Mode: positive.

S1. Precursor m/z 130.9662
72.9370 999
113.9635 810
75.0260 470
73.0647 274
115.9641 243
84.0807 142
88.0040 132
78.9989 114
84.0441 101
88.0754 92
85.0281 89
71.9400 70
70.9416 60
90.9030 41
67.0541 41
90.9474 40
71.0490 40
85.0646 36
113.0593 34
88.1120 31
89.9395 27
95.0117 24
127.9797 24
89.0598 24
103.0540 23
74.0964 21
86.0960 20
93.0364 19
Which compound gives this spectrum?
Reads as iron adduct ion (FeC2H5NO2+). Estimated probability 0.97. Retention 142 s.

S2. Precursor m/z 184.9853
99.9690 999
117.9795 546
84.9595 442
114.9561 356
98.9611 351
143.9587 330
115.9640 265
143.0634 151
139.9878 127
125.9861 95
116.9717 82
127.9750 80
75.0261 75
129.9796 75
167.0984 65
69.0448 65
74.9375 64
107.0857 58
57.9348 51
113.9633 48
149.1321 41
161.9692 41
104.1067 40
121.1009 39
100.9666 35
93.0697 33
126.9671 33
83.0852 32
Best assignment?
Reads as inorganic or metal-containing ion. Estimated probability 0.80. Retention 142 s.

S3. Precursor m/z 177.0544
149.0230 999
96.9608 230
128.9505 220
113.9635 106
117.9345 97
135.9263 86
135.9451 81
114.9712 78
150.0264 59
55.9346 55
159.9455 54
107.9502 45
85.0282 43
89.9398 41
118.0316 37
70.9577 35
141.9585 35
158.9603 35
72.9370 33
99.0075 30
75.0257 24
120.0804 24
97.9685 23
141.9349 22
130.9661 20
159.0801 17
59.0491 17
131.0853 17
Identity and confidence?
Likely Monoethyl phthalate, CCOC(=O)c1ccccc1C(=O)O or a close isomer (C10H10O4, [M+H-H2O]+). Estimated probability 0.78. Retention 143 s.
Fragment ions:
  149.0230 = C8H5O3+ (loss of C2H4)
  85.0282 = C4H5O2+ (loss of C6H4O)
Ranked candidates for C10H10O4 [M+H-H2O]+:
  Monoethyl phthalate, CCOC(=O)c1ccccc1C(=O)O 0.26
  none of these 0.74

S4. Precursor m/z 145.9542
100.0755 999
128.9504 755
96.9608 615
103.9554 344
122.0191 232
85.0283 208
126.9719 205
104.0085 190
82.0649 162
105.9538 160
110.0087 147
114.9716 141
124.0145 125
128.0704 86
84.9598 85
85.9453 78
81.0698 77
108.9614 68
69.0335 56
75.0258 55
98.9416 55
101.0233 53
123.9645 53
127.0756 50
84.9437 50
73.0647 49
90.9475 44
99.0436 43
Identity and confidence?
Reads as inorganic or metal-containing ion. Estimated probability 0.80. Retention 143 s.

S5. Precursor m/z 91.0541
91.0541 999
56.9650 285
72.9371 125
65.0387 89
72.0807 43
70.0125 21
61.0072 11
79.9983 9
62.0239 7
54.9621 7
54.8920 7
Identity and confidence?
Tentative composition C7H7+. Retention 143 s.

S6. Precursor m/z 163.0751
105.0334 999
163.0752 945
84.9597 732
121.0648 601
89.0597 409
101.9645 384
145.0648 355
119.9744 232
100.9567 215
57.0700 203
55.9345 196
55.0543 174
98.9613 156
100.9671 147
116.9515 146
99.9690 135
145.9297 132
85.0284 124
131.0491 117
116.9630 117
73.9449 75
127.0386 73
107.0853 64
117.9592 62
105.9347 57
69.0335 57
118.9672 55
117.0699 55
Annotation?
C10H11O2+; most likely C10H10O2 as [M+H]+. No structure assigned. Retention 146 s.

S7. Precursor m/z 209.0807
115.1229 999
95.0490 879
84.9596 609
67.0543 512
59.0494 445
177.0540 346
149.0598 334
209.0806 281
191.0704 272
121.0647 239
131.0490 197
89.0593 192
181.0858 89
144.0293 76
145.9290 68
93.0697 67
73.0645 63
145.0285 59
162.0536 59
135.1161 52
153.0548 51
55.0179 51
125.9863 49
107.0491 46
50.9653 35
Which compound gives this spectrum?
C11H13O4+; most likely C11H12O4 as [M+H]+. No structure assigned. Estimated probability 0.86. Retention 146 s.
Fragment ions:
  209.0806 = C11H13O4+ (precursor)
  191.0704 = C11H11O3+ (loss of H2O)
  181.0858 = C10H13O3+ (loss of CO)
  177.0540 = C10H9O3+ (loss of CH4O)
  153.0548 = C8H9O3+ (loss of C3H4O)
  149.0598 = C9H9O2+ (loss of C2H4O2)
  145.0285 = C9H5O2+ (loss of C2H8O2)
  131.0490 = C9H7O+ (loss of C2H6O3)
  121.0647 = C8H9O+ (loss of C3H4O3)
  107.0491 = C7H7O+
  95.0490 = C6H7O+
  93.0697 = C7H9+
  89.0593 = C4H9O2+
  73.0645 = C4H9O+
  67.0543 = C5H7+
  59.0494 = C3H7O+
  55.0179 = C3H3O+

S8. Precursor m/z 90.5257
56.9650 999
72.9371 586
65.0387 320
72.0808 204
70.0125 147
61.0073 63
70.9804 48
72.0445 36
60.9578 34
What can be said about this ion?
Not annotated. Retention 146 s.

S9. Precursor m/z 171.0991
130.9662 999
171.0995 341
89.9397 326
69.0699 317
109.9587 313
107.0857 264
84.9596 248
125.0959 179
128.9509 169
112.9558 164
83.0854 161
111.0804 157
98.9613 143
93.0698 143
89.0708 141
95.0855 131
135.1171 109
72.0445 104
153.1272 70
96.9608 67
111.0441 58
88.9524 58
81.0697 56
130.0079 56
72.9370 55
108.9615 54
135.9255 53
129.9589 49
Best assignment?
The ion is C7H16NaO3+. This ion alone may not settle the call. Some main peaks are unassigned, so the spectrum may be mixed. Retention 149 s.

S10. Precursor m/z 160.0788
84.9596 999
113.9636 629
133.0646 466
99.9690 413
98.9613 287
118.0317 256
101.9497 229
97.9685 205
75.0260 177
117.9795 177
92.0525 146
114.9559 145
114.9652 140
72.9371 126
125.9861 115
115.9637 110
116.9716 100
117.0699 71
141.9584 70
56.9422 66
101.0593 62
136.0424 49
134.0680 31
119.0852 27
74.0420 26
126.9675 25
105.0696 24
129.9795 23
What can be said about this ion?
Neutral losses: C3H6 to 118.0317. Retention 149 s.

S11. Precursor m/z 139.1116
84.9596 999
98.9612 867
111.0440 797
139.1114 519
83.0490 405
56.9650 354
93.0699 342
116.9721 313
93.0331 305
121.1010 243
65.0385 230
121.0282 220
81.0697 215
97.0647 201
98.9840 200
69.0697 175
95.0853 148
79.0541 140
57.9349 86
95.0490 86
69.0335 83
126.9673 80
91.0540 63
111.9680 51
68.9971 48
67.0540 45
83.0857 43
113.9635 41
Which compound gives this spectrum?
The ion is C9H15O+. Some main peaks are unassigned, so the spectrum may be mixed. Retention 149 s.

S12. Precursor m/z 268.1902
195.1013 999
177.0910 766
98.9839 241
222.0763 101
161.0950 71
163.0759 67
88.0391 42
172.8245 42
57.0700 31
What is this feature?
The ion is C15H26NO3+. Some main peaks are unassigned, so the spectrum may be mixed. Retention 149 s.

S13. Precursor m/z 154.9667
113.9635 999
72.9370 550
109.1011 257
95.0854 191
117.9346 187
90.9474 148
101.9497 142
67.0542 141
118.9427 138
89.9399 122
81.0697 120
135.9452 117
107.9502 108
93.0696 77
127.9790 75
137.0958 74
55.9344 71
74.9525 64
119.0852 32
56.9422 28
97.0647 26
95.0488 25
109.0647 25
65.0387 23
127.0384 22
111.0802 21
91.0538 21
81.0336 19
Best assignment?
Reads as inorganic or metal-containing ion. Estimated probability 0.80. Retention 151 s.

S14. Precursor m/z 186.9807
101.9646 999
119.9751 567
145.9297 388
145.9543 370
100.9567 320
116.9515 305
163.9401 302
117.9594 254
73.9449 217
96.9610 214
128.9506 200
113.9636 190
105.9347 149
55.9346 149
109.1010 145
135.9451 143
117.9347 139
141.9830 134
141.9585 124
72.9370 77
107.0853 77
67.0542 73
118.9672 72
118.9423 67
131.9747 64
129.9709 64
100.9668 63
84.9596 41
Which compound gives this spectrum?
Reads as inorganic or metal-containing ion. Estimated probability 0.80. Retention 151 s.

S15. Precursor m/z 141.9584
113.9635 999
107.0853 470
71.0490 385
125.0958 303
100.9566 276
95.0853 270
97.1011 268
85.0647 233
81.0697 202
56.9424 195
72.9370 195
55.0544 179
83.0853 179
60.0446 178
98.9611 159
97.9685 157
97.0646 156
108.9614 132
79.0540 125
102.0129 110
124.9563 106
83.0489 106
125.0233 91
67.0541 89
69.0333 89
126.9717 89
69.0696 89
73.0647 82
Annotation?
Reads as iron adduct ion (FeC3H4NO2+). A better scan would help confirm this. Estimated probability 0.95. Retention 153 s.

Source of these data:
Organisms in the study include: Aspergillaceae sp., Meruliaceae sp.
Instrument: Q Exactive Plus
Study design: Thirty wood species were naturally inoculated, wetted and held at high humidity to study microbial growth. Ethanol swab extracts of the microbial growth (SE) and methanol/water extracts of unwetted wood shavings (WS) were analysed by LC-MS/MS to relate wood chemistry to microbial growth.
Run details: method: reverse phase LC-MS/MS, Q Exactive Plus; extract: ethanol swab extract; material: surface swab of wetted wood coupon (microbial growth)
Title: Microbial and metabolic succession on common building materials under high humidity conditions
